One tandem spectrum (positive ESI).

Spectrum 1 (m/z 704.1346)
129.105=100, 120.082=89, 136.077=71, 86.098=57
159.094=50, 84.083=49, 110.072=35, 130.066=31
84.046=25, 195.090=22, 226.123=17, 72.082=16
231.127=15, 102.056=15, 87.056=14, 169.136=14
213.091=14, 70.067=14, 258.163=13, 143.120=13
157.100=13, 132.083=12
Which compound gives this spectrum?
No formula scored well. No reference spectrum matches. Retention time: 312 s.

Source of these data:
Species: Rattus sp.
MS platform: maXis
Preparation in this study: C18 reversed-phase UHPLC with Bruker maXis Impact, positive polarity LC-MS/MS.
This injection: material: pelvic floor muscle
Data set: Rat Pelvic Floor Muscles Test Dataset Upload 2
Keywords: rat, pelvic floor muscles, pregnancy
MassIVE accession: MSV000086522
